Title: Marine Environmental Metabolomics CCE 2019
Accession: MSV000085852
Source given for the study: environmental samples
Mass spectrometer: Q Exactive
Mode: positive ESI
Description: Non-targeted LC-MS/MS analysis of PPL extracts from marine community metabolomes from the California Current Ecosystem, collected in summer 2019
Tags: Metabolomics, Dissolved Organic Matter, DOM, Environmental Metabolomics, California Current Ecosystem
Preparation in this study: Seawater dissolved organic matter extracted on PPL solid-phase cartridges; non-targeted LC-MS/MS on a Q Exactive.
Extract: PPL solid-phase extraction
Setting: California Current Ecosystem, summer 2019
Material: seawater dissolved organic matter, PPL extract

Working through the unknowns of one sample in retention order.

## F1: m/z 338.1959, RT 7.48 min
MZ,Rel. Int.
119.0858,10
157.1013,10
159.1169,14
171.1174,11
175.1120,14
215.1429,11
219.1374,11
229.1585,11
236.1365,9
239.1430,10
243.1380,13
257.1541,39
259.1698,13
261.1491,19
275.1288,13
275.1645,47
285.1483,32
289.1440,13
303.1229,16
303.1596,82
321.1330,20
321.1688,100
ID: C18H28NO5+; most likely C18H24O5 as [M+NH4]+. No structure assigned. Confidence 0.98.
Peak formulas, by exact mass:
303.1596 = C18H23O4+ (loss of H2O + NH3)
289.1440 = C17H21O4+ (loss of CH7NO)
275.1645 = C17H23O3+ (loss of CH5NO2)
275.1288 = C16H19O4+ (loss of C2H9NO)
261.1491 = C16H21O3+ (loss of C2H7NO2)
259.1698 = C17H23O2+ (loss of CH5NO3)
257.1541 = C17H21O2+ (loss of CH7NO3)
243.1380 = C16H19O2+ (loss of C2H9NO3)
239.1430 = C17H19O+ (loss of CH9NO4)
229.1585 = C16H21O+
215.1429 = C15H19O+
175.1120 = C12H15O+
171.1174 = C13H15+
159.1169 = C12H15+
157.1013 = C12H13+
119.0858 = C9H11+

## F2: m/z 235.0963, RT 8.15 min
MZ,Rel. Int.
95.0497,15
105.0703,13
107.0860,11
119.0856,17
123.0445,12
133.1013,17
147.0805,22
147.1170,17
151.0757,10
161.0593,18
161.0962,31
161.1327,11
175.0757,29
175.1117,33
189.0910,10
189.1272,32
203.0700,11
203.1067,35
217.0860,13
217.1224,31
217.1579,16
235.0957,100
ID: Neutral losses: H2O to 217.0860, CH4O to 203.0700, C2H4O2 to 175.0757, C2H2O3 to 161.0962. Fragments with one fitting formula: 161.0962 C11H13O+, 147.1170 C11H15+, 147.0805 C10H11O+, 133.1013 C10H13+, 123.0445 C7H7O2+, 119.0856 C9H11+, 107.0860 C8H11+, 105.0703 C8H9+, 95.0497 C6H7O+.

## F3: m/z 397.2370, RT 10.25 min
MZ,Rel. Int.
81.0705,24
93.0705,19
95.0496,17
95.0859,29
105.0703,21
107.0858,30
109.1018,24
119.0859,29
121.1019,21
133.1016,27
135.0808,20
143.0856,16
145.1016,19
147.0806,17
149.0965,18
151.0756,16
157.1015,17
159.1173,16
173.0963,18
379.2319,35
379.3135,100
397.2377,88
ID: The ion is C25H33O4+. Confidence 1.00.
Peak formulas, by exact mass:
397.2377 = C25H33O4+ (precursor)
173.0963 = C12H13O+
159.1173 = C12H15+
157.1015 = C12H13+
151.0756 = C9H11O2+
149.0965 = C10H13O+
147.0806 = C10H11O+
143.0856 = C11H11+
135.0808 = C9H11O+
133.1016 = C10H13+
121.1019 = C9H13+
119.0859 = C9H11+
109.1018 = C8H13+
107.0858 = C8H11+
105.0703 = C8H9+
95.0859 = C7H11+
95.0496 = C6H7O+
93.0705 = C7H9+
81.0705 = C6H9+
Chance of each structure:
Melengestrol acetate, C=C1CC2C3C=C(C)C4=CC(=O)CCC4(C)C3CCC2(C)C1(OC(C)=O)C(C)=O as [M+H]+ (45%)
CC(C=O)=CC=CC(C)=C1C(=O)CC2C1(C)CCC1C2(C)CCC(O)C1(C)C(=O)O as [M+H-H2O]+ (4%)
other (51%)

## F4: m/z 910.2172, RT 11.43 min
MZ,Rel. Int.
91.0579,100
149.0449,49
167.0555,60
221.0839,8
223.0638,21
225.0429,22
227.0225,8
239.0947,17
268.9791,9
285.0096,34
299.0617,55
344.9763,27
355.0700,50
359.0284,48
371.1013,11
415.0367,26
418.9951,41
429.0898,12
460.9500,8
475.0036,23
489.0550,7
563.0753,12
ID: Likely siloxane background ion. Confidence 0.95.

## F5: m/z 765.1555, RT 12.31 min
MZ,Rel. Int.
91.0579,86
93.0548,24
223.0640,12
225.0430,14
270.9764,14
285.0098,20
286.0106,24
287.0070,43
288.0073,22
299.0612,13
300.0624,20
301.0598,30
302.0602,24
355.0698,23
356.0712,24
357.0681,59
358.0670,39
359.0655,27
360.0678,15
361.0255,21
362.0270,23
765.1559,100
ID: Fragments with one fitting formula: 93.0548 C3H9O3+.

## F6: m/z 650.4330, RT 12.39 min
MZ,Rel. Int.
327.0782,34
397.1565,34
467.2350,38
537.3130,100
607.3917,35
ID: Tentative formulas, best first: C40H61NO4P+ (score 0.20, explains 97%).

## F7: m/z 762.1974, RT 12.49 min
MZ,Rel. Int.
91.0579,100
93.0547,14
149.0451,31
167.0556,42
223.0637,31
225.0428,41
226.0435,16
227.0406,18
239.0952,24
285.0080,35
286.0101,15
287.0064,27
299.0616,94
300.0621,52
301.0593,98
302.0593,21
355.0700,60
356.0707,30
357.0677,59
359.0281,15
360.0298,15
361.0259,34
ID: Fragments with one fitting formula: 149.0451 C5H9O5+, 93.0547 C3H9O3+.

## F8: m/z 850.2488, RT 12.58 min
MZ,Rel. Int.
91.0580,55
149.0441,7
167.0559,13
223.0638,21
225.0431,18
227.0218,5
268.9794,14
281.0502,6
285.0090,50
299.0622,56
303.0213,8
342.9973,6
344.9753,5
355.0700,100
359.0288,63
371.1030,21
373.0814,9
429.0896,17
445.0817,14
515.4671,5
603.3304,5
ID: Likely siloxane background ion. Confidence 0.95.

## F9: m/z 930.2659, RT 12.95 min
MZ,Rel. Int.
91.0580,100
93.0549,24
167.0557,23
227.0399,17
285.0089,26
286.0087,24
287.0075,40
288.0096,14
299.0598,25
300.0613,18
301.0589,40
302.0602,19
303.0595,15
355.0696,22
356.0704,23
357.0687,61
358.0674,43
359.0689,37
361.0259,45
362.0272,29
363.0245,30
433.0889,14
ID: Fragments with one fitting formula: 93.0549 C3H9O3+.

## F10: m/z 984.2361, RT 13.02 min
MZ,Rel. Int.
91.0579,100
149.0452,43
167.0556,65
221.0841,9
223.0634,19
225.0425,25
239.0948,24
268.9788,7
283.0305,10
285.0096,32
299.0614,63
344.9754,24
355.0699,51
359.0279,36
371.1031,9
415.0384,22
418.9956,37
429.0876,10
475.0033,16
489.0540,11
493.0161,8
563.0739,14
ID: Likely siloxane background ion. Confidence 0.95.
